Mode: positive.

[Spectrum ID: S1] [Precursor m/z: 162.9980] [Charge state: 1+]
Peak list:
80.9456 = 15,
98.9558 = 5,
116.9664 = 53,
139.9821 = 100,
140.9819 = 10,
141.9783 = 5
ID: Reads as inorganic or metal-containing ion. Elutes at 75 s.

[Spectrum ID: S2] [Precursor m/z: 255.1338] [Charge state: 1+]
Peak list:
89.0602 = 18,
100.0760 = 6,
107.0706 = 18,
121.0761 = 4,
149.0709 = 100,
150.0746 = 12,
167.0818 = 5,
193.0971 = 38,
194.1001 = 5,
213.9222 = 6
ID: Tentatively Cc1ccc(NC(=O)OCCOCCO)cc1N or a related isomer (C12H18N2O4, [M+H]+). Likely class: Benzene and substituted derivatives. Elutes at 75 s.
Peak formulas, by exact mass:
89.0602 C4H9O2+
100.0760 C5H10NO+
107.0706 C4H11O3+
121.0761 C7H9N2+
149.0709 C8H9N2O+
167.0818 C8H11N2O2+ (loss of C4H8O2)
193.0971 C10H13N2O2+ (loss of C2H6O2)
Structure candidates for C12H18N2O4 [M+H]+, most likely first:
Cc1ccc(NC(=O)OCCOCCO)cc1N 0.39
Cc1ccc(N)cc1NC(=O)OCCOCCO 0.21
Cc1c(N)cccc1NC(=O)OCCOCCO 0.15
not listed 0.25

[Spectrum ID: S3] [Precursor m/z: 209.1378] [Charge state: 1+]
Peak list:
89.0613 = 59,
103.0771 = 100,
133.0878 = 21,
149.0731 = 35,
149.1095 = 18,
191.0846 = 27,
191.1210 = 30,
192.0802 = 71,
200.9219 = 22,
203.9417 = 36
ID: Likely COCCOCCOCCOCCO (C9H20O5, [M+H]+). Some main peaks are unassigned, so the spectrum may be mixed. Elutes at 76 s.

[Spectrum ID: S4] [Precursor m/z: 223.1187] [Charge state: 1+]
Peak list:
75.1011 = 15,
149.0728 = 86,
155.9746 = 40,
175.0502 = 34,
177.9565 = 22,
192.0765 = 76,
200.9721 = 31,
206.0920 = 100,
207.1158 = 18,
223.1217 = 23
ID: The ion is C9H19O6+. A better scan would help confirm this. Some main peaks are unassigned, so the spectrum may be mixed. Elutes at 78 s.

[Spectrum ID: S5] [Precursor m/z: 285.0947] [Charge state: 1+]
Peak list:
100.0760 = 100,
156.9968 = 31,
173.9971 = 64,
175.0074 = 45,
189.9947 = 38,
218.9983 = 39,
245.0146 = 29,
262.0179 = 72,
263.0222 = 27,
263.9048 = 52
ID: No formula scored well. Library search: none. Elutes at 78 s.

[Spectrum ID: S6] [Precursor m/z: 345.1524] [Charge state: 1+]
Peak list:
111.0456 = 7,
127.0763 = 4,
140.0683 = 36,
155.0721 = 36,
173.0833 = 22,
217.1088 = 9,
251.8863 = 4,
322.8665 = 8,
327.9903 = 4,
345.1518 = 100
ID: Tentative composition C14H26NaO8+. This ion alone may not settle the call. Elutes at 78 s.

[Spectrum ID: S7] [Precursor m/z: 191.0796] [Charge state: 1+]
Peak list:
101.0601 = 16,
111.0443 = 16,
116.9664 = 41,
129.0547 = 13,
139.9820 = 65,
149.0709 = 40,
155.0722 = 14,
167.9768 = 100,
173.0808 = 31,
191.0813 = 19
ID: Reads as inorganic or metal-containing ion. A better scan would help confirm this. Elutes at 79 s.

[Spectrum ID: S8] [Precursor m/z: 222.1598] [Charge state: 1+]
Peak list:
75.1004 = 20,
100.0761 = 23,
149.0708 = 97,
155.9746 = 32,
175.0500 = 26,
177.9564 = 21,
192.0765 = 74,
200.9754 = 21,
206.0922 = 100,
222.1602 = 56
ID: C12H20N3O+; most likely C12H19N3O as [M+H]+. No structure assigned. Some main peaks are unassigned, so the spectrum may be mixed. Elutes at 80 s.

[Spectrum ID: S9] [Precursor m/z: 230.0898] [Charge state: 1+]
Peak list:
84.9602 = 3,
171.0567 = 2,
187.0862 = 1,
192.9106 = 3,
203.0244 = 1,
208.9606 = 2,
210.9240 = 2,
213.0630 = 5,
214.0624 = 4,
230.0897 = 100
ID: The ion is C10H13N3NaO2+. This ion alone may not settle the call. Elutes at 80 s.

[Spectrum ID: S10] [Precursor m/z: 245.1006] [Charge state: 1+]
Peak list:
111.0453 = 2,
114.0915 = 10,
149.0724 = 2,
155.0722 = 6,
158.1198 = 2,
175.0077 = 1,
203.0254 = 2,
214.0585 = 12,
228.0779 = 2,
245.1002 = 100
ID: Tentative composition C10H14N4NaO2+. Elutes at 83 s.
Peak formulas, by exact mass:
111.0453 C6H7O2+
114.0915 C6H12NO+
149.0724 C8H9N2O+ (loss of C2H5N2NaO)
214.0585 C9H9N3NaO2+ (loss of CH5N)
245.1002 precursor
Structure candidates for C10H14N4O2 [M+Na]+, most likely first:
1-[[3-(carbamoylamino)phenyl]methyl]-3-methylurea, CNC(=O)NCc1cccc(NC(N)=O)c1 0.12
not listed 0.88

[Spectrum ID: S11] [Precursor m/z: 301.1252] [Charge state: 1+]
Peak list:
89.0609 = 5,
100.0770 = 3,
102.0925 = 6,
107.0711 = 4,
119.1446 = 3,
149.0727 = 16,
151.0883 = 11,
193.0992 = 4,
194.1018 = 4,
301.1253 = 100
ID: Tentative composition C13H18N4NaO3+. This ion alone may not settle the call. Elutes at 83 s.
Peak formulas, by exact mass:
100.0770 C5H10NO+
102.0925 C5H12NO+
107.0711 C4H11O3+
149.0727 C8H9N2O+
151.0883 C8H11N2O+
193.0992 C10H13N2O2+
301.1253 precursor

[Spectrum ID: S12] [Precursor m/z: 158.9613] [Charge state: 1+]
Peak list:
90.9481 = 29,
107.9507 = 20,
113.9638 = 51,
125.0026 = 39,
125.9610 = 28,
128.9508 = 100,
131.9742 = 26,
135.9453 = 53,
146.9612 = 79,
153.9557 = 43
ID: Reads as inorganic or metal-containing ion. Elutes at 84 s.

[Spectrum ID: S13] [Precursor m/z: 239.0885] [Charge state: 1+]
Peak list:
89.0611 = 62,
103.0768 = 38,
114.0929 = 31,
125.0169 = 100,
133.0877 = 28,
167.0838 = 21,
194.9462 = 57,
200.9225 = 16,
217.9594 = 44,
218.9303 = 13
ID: By mass alone: 114.0929 C6H12NO+, 103.0768 C5H11O2+, 89.0611 C4H9O2+. Often a marker: 89.0611 (polyethylene glycol unit); isomers are possible. No formula scored well. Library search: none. Elutes at 84 s.

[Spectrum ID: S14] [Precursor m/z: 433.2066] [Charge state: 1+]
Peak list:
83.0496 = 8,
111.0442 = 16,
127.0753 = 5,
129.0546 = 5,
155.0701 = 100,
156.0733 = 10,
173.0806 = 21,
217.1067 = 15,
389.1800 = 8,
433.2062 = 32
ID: Tentatively 1,4,7,14,17,20-hexaoxacyclohexacosane-8,13,21,26-tetrone, O=C1CCCCC(=O)OCCOCCOC(=O)CCCCC(=O)OCCOCCO1 (C20H32O10, [M+H]+). Likely class: Carboxylic acids and derivatives. Elutes at 85 s.
Peak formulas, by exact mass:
83.0496 C5H7O+
111.0442 C6H7O2+
127.0753 C7H11O2+
129.0546 C6H9O3+
173.0806 C8H13O4+
217.1067 C10H17O5+
389.1800 C18H29O9+ (loss of C2H4O)
433.2062 precursor
Structure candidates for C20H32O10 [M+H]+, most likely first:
1,4,7,14,17,20-hexaoxacyclohexacosane-8,13,21,26-tetrone, O=C1CCCCC(=O)OCCOCCOC(=O)CCCCC(=O)OCCOCCO1 0.67
not listed 0.33

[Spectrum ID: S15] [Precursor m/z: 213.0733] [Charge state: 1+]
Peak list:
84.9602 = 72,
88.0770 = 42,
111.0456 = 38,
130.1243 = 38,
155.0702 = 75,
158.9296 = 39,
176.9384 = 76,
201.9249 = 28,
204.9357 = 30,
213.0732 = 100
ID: Tentative composition C8H14NaO5+. A better scan would help confirm this. Elutes at 87 s.

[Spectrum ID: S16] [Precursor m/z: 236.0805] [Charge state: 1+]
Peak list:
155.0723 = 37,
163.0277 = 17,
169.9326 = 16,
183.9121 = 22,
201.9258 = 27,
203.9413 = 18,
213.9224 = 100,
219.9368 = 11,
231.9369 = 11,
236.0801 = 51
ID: No formula scored well. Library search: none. Elutes at 87 s.

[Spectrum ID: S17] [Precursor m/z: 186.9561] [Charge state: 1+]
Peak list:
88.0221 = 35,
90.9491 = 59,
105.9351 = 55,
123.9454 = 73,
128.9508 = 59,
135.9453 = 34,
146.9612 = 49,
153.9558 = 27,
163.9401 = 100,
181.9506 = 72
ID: Reads as inorganic or metal-containing ion. Elutes at 88 s.

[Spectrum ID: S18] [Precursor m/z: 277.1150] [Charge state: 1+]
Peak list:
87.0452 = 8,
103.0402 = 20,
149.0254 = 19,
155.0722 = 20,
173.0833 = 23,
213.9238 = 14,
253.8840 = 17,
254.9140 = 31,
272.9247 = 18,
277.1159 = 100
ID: The ion is C12H18N2NaO4+. This ion alone may not settle the call. Elutes at 89 s.

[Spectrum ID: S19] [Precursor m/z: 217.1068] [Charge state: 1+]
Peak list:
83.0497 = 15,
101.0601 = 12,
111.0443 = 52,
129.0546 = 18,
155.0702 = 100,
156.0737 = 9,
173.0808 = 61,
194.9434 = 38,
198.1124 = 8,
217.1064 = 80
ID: Tentative composition C10H17O5+. Elutes at 89 s.
Peak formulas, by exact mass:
83.0497 C5H7O+
101.0601 C5H9O2+
111.0443 C6H7O2+
129.0546 C6H9O3+ (loss of C4H8O2)
173.0808 C8H13O4+ (loss of C2H4O)
217.1064 precursor

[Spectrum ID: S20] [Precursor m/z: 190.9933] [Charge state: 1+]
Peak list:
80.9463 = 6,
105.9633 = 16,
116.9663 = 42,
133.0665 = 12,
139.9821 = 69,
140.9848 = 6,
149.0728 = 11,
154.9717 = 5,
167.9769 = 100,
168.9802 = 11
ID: Reads as inorganic or metal-containing ion. Elutes at 90 s.

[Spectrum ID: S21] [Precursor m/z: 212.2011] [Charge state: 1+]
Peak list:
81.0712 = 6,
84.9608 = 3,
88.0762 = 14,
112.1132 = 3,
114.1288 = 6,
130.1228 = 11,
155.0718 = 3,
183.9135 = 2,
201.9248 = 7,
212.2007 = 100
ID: C13H26NO+; most likely C13H25NO as [M+H]+. No structure assigned. A better scan would help confirm this. Elutes at 90 s.
Peak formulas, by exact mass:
81.0712 C6H9+
88.0762 C4H10NO+
112.1132 C7H14N+
114.1288 C7H16N+ (loss of C6H10O)
130.1228 C7H16NO+ (loss of C6H10)
212.2007 precursor

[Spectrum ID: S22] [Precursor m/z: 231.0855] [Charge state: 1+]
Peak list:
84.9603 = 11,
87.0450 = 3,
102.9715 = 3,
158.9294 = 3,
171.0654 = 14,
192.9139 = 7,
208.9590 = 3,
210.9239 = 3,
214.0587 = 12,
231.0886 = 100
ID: Precursor loses NH3 to 214.0587, C2H4O2 to 171.0654. By mass alone: 87.0450 C4H7O2+. No formula scored well. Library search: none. Elutes at 93 s.

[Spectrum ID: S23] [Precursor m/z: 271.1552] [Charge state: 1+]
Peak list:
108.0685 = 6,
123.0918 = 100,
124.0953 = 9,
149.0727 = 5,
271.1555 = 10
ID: Tentative composition C15H19N4O+. Elutes at 93 s.
Peak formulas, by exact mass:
123.0918 C7H11N2+
149.0727 C8H9N2O+
271.1555 precursor
Structure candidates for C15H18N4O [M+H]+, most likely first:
1,3-bis(5-amino-2-methylphenyl)urea, Cc1ccc(N)cc1NC(=O)Nc1cc(N)ccc1C 0.23
1,3-bis(3-amino-4-methylphenyl)urea, Cc1ccc(NC(=O)Nc2ccc(C)c(N)c2)cc1N 0.07
not listed 0.70

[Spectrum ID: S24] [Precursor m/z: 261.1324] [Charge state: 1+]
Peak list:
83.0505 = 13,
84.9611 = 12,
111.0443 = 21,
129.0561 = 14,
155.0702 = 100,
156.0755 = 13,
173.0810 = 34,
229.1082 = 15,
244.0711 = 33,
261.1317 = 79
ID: Tentative composition C12H21O6+. Elutes at 93 s.
Peak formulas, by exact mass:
83.0505 C5H7O+
111.0443 C6H7O2+
129.0561 C6H9O3+
173.0810 C8H13O4+ (loss of C4H8O2)
229.1082 C11H17O5+ (loss of CH4O)
261.1317 precursor
Structure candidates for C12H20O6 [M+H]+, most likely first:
1,4,7,10-tetraoxacyclohexadecane-11,16-dione, O=C1CCCCC(=O)OCCOCCOCCO1 0.48
not listed 0.52

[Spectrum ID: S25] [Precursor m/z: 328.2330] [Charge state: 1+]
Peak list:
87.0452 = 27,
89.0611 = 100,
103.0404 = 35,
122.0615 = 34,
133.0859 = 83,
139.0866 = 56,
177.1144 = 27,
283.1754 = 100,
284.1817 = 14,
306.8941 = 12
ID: Tentative composition C14H34NO7+. Likely class: Organooxygen compounds. Elutes at 93 s.
Peak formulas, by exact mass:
87.0452 C4H7O2+
89.0611 C4H9O2+
103.0404 C4H7O3+
177.1144 C8H17O4+
283.1754 C12H27O7+ (loss of C2H7N)

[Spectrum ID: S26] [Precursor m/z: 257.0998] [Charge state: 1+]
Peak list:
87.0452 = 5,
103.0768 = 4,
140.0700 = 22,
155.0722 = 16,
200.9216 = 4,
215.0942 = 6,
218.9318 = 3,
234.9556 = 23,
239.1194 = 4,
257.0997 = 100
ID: The ion is C10H18NaO6+. This ion alone may not settle the call. Elutes at 94 s.

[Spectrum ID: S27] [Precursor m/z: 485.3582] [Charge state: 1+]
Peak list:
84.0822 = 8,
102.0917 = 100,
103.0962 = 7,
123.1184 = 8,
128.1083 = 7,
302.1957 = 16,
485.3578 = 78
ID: Likely CC1(C)CC(OC(=O)CCC(=O)OC2CC(C)(C)N(CCO)C(C)(C)C2)CC(C)(C)N1CCO (C26H48N2O6, [M+H]+). Likely class: Piperidines. Elutes at 96 s.
Peak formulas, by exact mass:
84.0822 C5H10N+ tetrahydropyridinium (piperidine type)
102.0917 C5H12NO+
123.1184 C9H15+
128.1083 C7H14NO+
302.1957 C15H28NO5+ (*OC(=O)CCC(=O)OC1CC(C)(C)N(CCO)C(C)(C)C1)
485.3578 precursor
Structure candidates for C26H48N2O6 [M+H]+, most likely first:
CC1(C)CC(OC(=O)CCC(=O)OC2CC(C)(C)N(CCO)C(C)(C)C2)CC(C)(C)N1CCO 0.72
CCON1C(C)(C)CC(OC(=O)CCC(=O)OC2CC(C)(C)N(OCC)C(C)(C)C2)CC1(C)C 0.04
not listed 0.24

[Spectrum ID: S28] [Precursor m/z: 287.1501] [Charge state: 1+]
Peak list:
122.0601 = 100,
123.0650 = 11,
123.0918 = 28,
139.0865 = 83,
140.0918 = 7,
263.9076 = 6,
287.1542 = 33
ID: The ion is C14H23O6+. Possibly formed in the source. Some main peaks are unassigned, so the spectrum may be mixed. Elutes at 96 s.

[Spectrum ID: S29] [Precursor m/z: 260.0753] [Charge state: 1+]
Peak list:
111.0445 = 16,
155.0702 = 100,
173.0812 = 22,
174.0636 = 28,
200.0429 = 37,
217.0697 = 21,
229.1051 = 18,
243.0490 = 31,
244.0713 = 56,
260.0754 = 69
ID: C9H11N5NaO3+; most likely C9H11N5O3 as [M+Na]+. No structure assigned. A better scan would help confirm this. Elutes at 96 s.
Peak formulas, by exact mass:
111.0445 C6H7O2+
200.0429 C8H7N3NaO2+ (loss of CH4N2O)
217.0697 C8H10N4NaO2+ (loss of HNCO)
243.0490 C9H8N4NaO3+ (loss of NH3)
260.0754 precursor

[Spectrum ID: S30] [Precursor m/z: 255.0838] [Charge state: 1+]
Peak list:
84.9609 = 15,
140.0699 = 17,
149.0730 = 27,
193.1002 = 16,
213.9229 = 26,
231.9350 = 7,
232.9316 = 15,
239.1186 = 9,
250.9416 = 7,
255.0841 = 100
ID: No formula scored well. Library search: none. Elutes at 96 s.

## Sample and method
Sample origin: Homo sapiens
Instrument: Q Exactive
Preparation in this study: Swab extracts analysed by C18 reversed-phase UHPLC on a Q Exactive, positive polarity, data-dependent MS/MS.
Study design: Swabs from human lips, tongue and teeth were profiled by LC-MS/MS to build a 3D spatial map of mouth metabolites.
Method: C18 RP-UHPLC, Q Exactive, positive mode
Material: mouth swab
Study: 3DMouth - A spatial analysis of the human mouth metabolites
Tags: Human, Swab, Mouth, Teeth
MassIVE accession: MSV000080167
